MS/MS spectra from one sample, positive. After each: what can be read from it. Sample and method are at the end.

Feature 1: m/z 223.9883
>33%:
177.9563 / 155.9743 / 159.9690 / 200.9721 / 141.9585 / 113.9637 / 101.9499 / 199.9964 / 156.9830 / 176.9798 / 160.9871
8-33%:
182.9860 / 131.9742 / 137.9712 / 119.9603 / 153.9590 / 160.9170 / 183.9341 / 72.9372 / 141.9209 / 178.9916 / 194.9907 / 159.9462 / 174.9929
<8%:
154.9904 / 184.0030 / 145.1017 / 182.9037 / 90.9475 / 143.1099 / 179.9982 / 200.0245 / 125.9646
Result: Likely inorganic or metal-containing ion. Eluted at 4.9 min.

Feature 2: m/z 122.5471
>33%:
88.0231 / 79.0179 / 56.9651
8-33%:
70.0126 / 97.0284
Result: No annotation. Eluted at 4.9 min.

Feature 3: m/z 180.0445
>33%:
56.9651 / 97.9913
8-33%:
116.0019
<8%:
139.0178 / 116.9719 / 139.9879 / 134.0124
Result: Likely calcium adduct ion: CaC6H10N3O+. Eluted at 4.9 min.

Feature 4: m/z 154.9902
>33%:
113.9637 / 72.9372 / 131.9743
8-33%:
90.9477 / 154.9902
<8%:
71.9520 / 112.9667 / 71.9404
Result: Likely inorganic or metal-containing ion. Eluted at 4.9 min.

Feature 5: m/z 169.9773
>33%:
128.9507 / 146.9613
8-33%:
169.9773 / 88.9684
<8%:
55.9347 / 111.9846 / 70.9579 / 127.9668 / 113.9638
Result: Likely inorganic or metal-containing ion. Eluted at 4.9 min.

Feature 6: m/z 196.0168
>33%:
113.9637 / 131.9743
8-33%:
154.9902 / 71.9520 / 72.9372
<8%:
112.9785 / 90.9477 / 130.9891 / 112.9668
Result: Likely inorganic or metal-containing ion. Eluted at 5.0 min.

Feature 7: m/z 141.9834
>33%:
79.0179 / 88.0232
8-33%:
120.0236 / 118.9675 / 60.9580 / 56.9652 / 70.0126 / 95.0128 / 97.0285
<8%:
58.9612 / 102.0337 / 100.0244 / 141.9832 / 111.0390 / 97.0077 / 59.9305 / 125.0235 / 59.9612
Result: By mass alone: 95.0128 C5H3O2+, 79.0179 C5H3O+. Eluted at 5.0 min.

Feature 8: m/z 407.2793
>33%:
255.2112 [C19H27+] / 353.2472 [C24H33O2+] / 253.1957
8-33%:
371.2567 / 283.2416 [C21H31+] / 213.1632 [C16H21+] / 365.2052 / 335.2381 / 245.0482 / 145.1024 / 315.8850
<8%:
159.1157
Result: C24H39O5+; most likely C24H38O5 as [M+H]+. No structure assigned. Eluted at 5.0 min.
Ranked candidates for C24H38O5 [M+H]+: 3alpha,7alpha-Dihydroxy-22-oxo-5beta-cholan-24-oic Acid, CC(C(=O)CC(=O)O)C1CCC2C3C(O)CC4CC(O)CCC4(C)C3CCC12C: 0.28; something else: 0.72

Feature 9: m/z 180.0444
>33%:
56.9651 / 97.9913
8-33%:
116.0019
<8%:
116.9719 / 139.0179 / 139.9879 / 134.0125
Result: Likely calcium adduct ion: CaC6H10N3O+. Eluted at 5.0 min.

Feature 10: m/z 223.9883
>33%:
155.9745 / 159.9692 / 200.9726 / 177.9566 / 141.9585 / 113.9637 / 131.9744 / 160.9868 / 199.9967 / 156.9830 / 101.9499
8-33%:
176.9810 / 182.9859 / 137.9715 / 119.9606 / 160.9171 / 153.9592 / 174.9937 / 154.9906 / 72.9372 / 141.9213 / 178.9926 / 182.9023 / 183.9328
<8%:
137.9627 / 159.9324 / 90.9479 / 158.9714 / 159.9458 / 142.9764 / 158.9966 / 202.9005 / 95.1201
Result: Likely inorganic or metal-containing ion. Eluted at 5.0 min.

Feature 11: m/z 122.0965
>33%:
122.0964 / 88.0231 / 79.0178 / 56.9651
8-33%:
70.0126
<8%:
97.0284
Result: Ion formula probably C8H12N+. The call may need more than this one scan. Some main peaks are unassigned, so the spectrum may be mixed. Eluted at 5.0 min.

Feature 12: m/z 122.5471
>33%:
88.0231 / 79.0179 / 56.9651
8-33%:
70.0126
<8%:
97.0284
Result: Not annotated. Eluted at 5.0 min.

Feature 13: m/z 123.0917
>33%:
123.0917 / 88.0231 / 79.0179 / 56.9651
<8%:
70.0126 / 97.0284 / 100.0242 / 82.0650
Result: Ion formula probably C7H11N2+. The call may need more than this one scan. Some main peaks are unassigned, so the spectrum may be mixed. Eluted at 5.0 min.

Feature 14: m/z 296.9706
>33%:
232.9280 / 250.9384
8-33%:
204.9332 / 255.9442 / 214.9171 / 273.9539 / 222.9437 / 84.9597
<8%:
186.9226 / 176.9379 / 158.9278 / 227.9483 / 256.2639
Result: Likely inorganic or metal-containing ion. Eluted at 5.0 min.

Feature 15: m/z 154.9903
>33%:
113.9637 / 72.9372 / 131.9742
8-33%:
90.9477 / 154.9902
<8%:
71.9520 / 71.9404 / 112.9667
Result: Likely inorganic or metal-containing ion. Eluted at 5.0 min.

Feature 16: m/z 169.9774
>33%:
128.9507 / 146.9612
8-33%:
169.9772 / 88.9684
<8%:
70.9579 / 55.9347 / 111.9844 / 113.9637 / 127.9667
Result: Likely inorganic or metal-containing ion. Eluted at 5.0 min.

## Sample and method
Study organism: Mammalia
MS platform: Q Exactive
Run details: extract: 50% methanol; method: LC-MS/MS, Q Exactive, DDA; material: in vitro digested food
Data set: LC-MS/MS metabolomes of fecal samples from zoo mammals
